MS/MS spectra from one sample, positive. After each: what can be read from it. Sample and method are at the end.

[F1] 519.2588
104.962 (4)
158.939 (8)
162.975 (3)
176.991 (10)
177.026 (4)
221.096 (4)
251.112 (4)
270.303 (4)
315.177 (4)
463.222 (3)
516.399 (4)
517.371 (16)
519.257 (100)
Best ion formula, uncertain: C27H34F3N4O3+. This scan alone may not settle the call. Retention time: 9.0 min.

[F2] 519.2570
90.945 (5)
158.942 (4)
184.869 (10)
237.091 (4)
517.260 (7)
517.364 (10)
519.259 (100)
Best ion formula, uncertain: C26H40NaO9+. This scan alone may not settle the call. Retention time: 9.1 min.

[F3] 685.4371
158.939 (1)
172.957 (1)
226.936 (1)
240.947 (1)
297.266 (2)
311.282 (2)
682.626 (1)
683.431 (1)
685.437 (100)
Best ion formula, uncertain: C42H63NaO4P+. Another ion of the same compound would help confirm this. Retention time: 9.0 min.

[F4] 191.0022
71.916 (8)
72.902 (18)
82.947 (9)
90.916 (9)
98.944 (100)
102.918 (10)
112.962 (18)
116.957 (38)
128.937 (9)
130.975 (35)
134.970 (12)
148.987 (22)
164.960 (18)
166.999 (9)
Reads as inorganic or metal-containing ion. Estimated probability 0.80. Retention time: 9.5 min.

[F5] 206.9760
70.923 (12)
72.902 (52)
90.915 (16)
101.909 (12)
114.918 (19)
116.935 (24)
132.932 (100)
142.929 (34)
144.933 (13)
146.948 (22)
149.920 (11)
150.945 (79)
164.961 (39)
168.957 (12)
Reads as inorganic or metal-containing ion. Estimated probability 0.80. Retention time: 9.5 min.

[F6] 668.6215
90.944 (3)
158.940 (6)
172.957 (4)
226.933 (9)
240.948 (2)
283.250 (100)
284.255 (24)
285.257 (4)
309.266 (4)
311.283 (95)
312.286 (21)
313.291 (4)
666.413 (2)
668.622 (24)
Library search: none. Tentative formulas, best first: C41H82NO5+ (44% of fragment height). Retention time: 8.9 min.

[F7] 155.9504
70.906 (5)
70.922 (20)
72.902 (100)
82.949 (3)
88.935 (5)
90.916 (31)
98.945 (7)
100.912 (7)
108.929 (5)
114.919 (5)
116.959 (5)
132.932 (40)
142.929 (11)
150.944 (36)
Reads as inorganic or metal-containing ion. Estimated probability 0.80. Retention time: 9.5 min.

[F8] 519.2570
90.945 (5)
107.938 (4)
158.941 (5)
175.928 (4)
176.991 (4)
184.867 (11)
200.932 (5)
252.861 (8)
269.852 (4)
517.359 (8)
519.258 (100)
Best ion formula, uncertain: C26H40NaO9+. This scan alone may not settle the call. Retention time: 9.2 min.

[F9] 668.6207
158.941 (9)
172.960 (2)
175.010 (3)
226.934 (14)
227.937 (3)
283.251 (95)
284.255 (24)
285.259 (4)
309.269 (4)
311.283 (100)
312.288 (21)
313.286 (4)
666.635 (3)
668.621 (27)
Best ion formula, uncertain: C41H82NO5+. This spectrum alone may not be enough to confirm it. Estimated probability 0.72. Retention time: 8.8 min.

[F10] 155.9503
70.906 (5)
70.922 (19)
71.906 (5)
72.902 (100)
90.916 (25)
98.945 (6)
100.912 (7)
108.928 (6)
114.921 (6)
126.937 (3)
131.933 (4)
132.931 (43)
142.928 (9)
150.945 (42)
Reads as inorganic or metal-containing ion. Estimated probability 0.80. Retention time: 9.4 min.

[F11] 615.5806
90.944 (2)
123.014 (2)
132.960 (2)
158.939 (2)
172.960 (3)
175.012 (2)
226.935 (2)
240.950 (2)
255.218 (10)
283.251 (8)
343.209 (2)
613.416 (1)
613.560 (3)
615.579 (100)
Reads as inorganic or metal-containing ion. Estimated probability 0.80. Retention time: 8.9 min.

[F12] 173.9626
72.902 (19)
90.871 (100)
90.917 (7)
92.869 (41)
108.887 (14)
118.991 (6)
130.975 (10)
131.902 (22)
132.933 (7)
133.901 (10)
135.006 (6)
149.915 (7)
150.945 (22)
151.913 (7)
Reads as inorganic or metal-containing ion. Estimated probability 0.80. Retention time: 9.4 min.

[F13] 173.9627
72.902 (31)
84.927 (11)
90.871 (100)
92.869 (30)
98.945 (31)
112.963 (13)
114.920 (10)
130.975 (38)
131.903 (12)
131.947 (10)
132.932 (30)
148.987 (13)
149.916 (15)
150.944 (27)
Reads as inorganic or metal-containing ion. Estimated probability 0.80. Retention time: 9.5 min.

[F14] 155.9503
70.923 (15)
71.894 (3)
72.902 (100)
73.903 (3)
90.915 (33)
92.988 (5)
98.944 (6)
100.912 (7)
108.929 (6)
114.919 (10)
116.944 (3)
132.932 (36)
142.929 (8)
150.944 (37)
Reads as inorganic or metal-containing ion. Estimated probability 0.80. Retention time: 9.5 min.

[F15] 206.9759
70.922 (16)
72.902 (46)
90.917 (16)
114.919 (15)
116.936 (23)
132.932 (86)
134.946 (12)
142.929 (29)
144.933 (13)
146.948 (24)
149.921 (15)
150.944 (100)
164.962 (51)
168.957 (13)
Reads as inorganic or metal-containing ion. Estimated probability 0.80. Retention time: 9.4 min.

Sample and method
Acquired on: impact HD
Sample metadata: run type: pooled QC
Study: Human Skin Microbiome Isolates
MassIVE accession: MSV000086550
